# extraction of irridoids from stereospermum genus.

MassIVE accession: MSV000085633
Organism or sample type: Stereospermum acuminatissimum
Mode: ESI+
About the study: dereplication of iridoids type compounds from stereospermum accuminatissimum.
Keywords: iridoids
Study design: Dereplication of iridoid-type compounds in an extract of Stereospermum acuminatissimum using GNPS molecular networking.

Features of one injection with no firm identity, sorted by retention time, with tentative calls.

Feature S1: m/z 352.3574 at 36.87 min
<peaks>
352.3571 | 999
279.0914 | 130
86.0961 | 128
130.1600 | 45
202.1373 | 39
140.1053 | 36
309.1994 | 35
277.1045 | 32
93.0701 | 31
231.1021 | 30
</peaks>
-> By mass alone: 93.0701 C7H9+, 86.0961 C5H12N+. Often a marker: 86.0961 (leucine or isoleucine immonium); isomers are possible. No confident formula. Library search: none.

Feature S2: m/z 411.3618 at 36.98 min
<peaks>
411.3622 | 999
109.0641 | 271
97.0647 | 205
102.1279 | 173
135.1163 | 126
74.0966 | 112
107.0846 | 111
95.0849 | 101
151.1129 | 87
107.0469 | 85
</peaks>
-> Best ion formula, uncertain: C29H47O+. This scan alone may not settle the call.

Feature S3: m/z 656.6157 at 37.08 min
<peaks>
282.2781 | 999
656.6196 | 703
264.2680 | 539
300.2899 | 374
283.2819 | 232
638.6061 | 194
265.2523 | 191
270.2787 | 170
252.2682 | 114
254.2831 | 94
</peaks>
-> Composition C40H82NO5+; not identified further.
Peak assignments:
252.2682 = C17H34N+
264.2680 = C18H34N+
265.2523 = C18H33O+
270.2787 = C17H36NO+
300.2899 = C18H38NO2+
638.6061 = C40H80NO4+ loss of H2O
656.6196 = C40H82NO5+ (precursor)

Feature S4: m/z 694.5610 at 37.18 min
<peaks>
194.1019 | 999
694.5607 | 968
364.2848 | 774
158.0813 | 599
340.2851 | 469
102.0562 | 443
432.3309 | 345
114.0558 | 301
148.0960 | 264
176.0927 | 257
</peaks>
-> By mass alone: 158.0813 C7H12NO3+. No confident formula. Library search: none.

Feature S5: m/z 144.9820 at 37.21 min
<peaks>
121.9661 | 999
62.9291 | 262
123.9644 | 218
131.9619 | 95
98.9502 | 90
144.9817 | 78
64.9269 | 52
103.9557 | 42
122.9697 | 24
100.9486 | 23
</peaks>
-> Likely inorganic or metal-containing ion.

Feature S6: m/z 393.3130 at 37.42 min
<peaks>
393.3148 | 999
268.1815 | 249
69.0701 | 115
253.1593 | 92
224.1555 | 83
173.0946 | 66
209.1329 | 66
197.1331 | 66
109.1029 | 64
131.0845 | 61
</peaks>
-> Best ion formula, uncertain: C28H41O+. This scan alone may not settle the call.
Chance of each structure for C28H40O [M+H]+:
Ergosta-4,6,8(14),22-tetraen-3-one, CC(C)C(C)C=CC(C)C1CCC2=C3C=CC4=CC(=O)CCC4(C)C3CCC21C (33%)
not listed (67%)
Peak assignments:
69.0701 = C5H9+
197.1331 = C15H17+
209.1329 = C16H17+
224.1555 = C17H20+•
253.1593 = C18H21O+
268.1815 = C19H24O+•
393.3148 = C28H41O+ (precursor)

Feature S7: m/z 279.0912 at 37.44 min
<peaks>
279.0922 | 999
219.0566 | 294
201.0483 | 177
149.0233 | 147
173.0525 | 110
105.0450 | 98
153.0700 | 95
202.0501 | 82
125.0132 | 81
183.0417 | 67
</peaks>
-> Best ion formula, uncertain: C18H16OP+. This scan alone may not settle the call.

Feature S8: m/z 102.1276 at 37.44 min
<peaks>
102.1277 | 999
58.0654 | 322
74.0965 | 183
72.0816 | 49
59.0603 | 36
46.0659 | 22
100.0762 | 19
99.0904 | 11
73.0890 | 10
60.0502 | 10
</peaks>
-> Likely formula C6H15N ([M+H]+, ion C6H16N+). Class: Organonitrogen compounds.
Chance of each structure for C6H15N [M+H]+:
Triethylamine, CCN(CC)CC (55%)
not listed (45%)
Peak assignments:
46.0659 = C2H8N+ loss of C4H8
58.0654 = C3H8N+ loss of C3H8
72.0816 = C4H10N+ loss of C2H6
74.0965 = C4H12N+ loss of C2H4
102.1277 = C6H16N+ (precursor)

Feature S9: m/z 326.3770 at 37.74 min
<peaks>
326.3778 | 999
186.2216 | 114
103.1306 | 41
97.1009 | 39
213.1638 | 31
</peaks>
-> [M]+ of C22H48N; a weak lead is Didecyl-dimethylammonium, CCCCCCCCCC[N+](C)(C)CCCCCCCCCC or something close to it. Class: Organonitrogen compounds.
Chance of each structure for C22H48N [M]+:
Didecyl-dimethylammonium, CCCCCCCCCC[N+](C)(C)CCCCCCCCCC (32%)
not listed (68%)
Peak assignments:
97.1009 = C7H13+
186.2216 = C12H28N+
326.3778 = C22H48N+ (precursor)

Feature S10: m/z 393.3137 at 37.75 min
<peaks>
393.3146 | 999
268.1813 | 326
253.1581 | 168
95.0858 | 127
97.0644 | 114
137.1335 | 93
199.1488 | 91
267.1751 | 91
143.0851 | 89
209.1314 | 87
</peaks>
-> Best ion formula, uncertain: C28H41O+.
Peak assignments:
95.0858 = C7H11+
97.0644 = C6H9O+
137.1335 = C10H17+
143.0851 = C11H11+
199.1488 = C15H19+
253.1581 = C18H21O+
267.1751 = C19H23O+
268.1813 = C19H24O+•
393.3146 = C28H41O+ (precursor)

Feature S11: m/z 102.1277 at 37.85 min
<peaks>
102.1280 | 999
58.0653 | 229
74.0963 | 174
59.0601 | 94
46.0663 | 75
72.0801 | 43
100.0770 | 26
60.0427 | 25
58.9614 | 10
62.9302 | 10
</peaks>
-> Likely formula C6H15N ([M+H]+, ion C6H16N+). Class: Organonitrogen compounds.
Chance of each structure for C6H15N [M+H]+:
Triethylamine, CCN(CC)CC (55%)
not listed (45%)
Peak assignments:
58.0653 = C3H8N+ loss of C3H8
72.0801 = C4H10N+ loss of C2H6
74.0963 = C4H12N+ loss of C2H4
102.1280 = C6H16N+ (precursor)

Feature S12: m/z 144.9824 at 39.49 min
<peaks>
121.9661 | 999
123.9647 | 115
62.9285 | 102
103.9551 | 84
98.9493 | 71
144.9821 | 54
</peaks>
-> Likely inorganic or metal-containing ion.
